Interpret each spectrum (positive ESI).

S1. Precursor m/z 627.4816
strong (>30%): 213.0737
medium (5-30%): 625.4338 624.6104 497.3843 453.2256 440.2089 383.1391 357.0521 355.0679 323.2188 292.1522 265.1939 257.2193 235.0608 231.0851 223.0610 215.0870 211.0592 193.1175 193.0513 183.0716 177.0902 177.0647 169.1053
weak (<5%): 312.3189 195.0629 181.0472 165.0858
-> Ion formula probably C36H67O8+. This ion alone may not settle the call. Elutes at 620 s.

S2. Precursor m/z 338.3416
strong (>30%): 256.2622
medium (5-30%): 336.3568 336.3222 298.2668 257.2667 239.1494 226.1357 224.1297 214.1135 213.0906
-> Composition C22H44NO+; not identified further. A better scan would help confirm this. Elutes at 622 s.

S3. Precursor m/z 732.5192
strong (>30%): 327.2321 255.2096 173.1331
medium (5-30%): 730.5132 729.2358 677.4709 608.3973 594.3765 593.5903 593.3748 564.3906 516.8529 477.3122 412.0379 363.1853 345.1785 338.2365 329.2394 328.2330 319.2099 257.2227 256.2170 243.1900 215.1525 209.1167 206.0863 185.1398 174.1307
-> Ion formula probably C46H70NO6+. Class: Prenol lipids. Elutes at 625 s.
Peaks:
- m/z 594.3765 C36H52NO6+
- m/z 327.2321 C22H31O2+
- m/z 319.2099 C16H31O6+
- m/z 255.2096 C19H27+
- m/z 209.1167 C12H17O3+
- m/z 173.1331 C13H17+

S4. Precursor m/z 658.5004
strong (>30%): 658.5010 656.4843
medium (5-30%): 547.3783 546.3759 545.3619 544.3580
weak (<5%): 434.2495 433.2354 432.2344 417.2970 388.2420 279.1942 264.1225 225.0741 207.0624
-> Ion formula probably C38H69NNaO6+. This ion alone may not settle the call. Elutes at 627 s.

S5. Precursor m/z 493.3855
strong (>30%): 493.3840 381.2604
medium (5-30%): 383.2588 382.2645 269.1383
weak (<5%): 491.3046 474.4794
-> Ion C28H54NaO5+, likely [M+Na]+ of C28H54O5; structure open. Elutes at 628 s.
Candidates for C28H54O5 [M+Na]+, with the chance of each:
- 2-ethylhexyl 6-[6-(2-ethylhexoxy)-6-oxohexoxy]hexanoate, CCCCC(CC)COC(=O)CCCCCOCCCCCC(=O)OCC(CC)CCCC 21%
- CCCCC(CC)COC(=O)CC(OCC(CC)CCCC)C(=O)OCC(CC)CCCC (in silico) 3%
- none of these 76%
Peaks:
- m/z 493.3840 C28H54NaO5+ (precursor)
- m/z 381.2604 C20H38NaO5+

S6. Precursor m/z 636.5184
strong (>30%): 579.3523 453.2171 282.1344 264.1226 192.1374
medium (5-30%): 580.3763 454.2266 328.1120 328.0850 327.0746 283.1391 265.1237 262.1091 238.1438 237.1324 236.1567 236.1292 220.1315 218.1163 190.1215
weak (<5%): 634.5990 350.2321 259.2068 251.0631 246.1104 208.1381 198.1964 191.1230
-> Ion formula probably C38H70NO6+. A better scan would help confirm this. Elutes at 630 s.
Peaks:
- m/z 350.2321 C20H32NO4+
- m/z 282.1344 C14H20NO5+
- m/z 264.1226 C14H18NO4+
- m/z 238.1438 C13H20NO3+
- m/z 237.1324 C10H21O6+
- m/z 192.1374 C12H18NO+
- m/z 190.1215 C12H16NO+

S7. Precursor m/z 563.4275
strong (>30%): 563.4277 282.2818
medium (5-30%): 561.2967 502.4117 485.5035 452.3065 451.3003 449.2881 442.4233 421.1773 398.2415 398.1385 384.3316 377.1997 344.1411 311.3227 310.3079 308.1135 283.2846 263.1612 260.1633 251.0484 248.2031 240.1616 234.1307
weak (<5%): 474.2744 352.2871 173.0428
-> Ion formula probably C32H60NaO6+. Elutes at 630 s.

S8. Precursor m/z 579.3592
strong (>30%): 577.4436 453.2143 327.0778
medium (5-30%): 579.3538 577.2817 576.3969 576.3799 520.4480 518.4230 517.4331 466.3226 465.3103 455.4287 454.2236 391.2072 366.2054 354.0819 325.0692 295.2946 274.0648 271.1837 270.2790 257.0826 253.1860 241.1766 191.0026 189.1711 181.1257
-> Ion formula probably C36H52O4P+. A better scan would help confirm this. Much of the strong signal is not assigned to this ion. Elutes at 632 s.

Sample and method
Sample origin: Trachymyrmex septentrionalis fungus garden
Acquired on: maXis
Sample metadata: method: C18 reversed phase, ESI, maXis Q-TOF; material: fungus garden; extract: dichloromethane/methanol
Study: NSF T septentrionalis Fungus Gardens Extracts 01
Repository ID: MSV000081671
